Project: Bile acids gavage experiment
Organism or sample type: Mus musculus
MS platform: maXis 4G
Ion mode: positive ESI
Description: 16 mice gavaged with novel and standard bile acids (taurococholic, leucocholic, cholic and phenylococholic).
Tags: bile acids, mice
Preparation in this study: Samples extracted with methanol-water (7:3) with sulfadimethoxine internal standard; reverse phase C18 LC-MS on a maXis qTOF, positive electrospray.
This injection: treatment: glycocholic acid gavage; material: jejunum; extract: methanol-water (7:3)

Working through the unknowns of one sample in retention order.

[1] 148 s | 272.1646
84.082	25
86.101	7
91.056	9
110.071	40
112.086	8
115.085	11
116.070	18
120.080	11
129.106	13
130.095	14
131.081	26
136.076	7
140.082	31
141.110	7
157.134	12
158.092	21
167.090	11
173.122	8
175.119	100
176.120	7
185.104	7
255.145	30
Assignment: Low-mass fragments fit 116.070 C5H10NO2+, 112.086 C5H10N3+. Formula: undetermined. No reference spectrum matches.

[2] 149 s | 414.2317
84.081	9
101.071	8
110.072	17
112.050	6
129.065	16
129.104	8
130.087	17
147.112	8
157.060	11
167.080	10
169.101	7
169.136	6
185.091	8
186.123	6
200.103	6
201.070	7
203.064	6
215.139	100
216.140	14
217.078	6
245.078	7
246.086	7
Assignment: Likely formula C18H31N5O6 ([M+H]+, ion C18H32N5O6+). This scan alone may not settle the call. Estimated probability 0.71.

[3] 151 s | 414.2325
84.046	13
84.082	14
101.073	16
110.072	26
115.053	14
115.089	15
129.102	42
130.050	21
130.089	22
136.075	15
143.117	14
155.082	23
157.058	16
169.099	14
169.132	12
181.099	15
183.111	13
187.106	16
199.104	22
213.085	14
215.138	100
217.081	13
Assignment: Likely formula C18H31N5O6 ([M+H]+, ion C18H32N5O6+). This scan alone may not settle the call. Estimated probability 0.74.
Ranked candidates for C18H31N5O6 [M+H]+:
- CC(NC(=O)C(N)CCC(N)=O)C(=O)N1CCCC1C(=O)NC(C(=O)O)C(C)C (in silico) 6%
- CC(N)C(=O)NC(CCC(N)=O)C(=O)N1CCCC1C(=O)NC(C(=O)O)C(C)C (in silico) 4%
- none of these 90%

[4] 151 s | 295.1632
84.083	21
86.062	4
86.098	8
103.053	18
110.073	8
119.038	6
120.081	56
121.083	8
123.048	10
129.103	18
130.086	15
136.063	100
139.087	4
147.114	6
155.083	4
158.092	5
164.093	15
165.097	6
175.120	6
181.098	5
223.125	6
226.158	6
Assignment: Likely formula C15H22N2O4 ([M+H]+, ion C15H23N2O4+). This scan alone may not settle the call. Estimated probability 0.73.

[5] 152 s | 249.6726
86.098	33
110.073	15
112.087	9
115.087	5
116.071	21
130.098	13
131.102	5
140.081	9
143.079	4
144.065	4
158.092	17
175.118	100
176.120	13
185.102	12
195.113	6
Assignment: Formula: undetermined. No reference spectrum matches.

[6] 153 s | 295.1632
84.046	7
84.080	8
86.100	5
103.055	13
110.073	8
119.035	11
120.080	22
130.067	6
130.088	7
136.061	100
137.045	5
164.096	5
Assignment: Likely formula C15H22N2O4 ([M+H]+, ion C15H23N2O4+). This scan alone may not settle the call. Estimated probability 0.74.

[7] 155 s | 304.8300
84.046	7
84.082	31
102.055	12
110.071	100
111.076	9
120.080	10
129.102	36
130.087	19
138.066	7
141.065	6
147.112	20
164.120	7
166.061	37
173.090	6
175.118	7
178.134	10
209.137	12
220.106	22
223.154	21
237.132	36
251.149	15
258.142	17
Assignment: Low-mass fragments fit 102.055 C4H8NO2+. Formula: undetermined. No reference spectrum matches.

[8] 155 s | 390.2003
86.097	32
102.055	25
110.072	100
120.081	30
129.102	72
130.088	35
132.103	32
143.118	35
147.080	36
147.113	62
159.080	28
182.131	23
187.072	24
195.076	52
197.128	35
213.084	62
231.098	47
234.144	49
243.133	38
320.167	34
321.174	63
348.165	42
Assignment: Tentative composition C20H28N3O5+. Another ion of the same compound would help confirm this. Estimated probability 0.51.

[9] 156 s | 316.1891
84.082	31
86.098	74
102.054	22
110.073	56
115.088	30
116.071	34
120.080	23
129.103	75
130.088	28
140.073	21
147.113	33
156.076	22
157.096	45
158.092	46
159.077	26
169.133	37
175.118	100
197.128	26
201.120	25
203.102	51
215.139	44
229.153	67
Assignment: Low-mass fragments fit 129.103 C6H13N2O+, 116.071 C5H10NO2+, 102.054 C4H8NO2+, 84.082 C5H10N+. Often a marker: 84.082 (lysine or pipecolate immonium); isomers are possible. Formula: undetermined. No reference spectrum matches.

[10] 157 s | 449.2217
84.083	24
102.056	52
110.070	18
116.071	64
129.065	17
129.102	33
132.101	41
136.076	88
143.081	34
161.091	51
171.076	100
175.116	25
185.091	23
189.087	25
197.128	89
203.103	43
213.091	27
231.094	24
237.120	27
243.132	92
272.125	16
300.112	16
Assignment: Tentative composition C18H33N4O9+. Estimated probability 0.51.

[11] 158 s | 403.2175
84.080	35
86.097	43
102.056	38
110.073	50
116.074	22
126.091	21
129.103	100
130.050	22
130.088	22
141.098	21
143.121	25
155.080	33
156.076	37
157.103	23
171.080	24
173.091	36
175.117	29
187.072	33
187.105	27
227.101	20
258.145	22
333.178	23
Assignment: Tentative composition C17H31N4O7+. This scan alone may not settle the call. Estimated probability 0.73.

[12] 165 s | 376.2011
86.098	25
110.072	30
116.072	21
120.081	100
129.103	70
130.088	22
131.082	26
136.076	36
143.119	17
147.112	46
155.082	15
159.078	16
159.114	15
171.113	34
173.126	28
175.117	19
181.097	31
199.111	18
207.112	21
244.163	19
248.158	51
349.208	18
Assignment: Low-mass fragments fit 147.112 C6H15N2O2+, 136.076 C8H10NO+, 129.103 C6H13N2O+, 120.081 C8H10N+, 116.072 C5H10NO2+. Often a marker: 136.076 (tyrosine immonium), 120.081 (phenylalanine immonium); isomers are possible. Formula: undetermined. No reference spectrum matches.

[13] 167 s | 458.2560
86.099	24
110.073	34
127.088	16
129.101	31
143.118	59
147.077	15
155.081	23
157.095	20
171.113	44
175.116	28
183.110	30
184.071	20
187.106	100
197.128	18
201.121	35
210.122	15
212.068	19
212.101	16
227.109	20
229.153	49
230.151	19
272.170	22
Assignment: Tentative composition C23H40NO6S+. This spectrum alone may not be enough to confirm it. Much of the strong signal is not assigned to this ion.

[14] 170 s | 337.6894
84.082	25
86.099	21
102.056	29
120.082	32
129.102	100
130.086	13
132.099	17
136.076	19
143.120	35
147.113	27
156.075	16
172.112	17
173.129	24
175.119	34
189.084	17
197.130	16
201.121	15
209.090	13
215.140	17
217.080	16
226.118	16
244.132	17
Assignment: Low-mass fragments fit 136.076 C8H10NO+, 102.056 C4H8NO2+, 84.082 C5H10N+. Often a marker: 136.076 (tyrosine immonium), 84.082 (lysine or pipecolate immonium); isomers are possible. Formula: undetermined. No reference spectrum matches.

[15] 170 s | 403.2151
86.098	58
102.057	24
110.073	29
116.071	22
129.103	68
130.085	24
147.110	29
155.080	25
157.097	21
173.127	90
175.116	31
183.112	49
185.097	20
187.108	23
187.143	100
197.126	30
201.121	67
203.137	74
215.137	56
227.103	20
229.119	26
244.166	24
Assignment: Low-mass fragments fit 129.103 C6H13N2O+, 116.071 C5H10NO2+. Formula: undetermined. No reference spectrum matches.
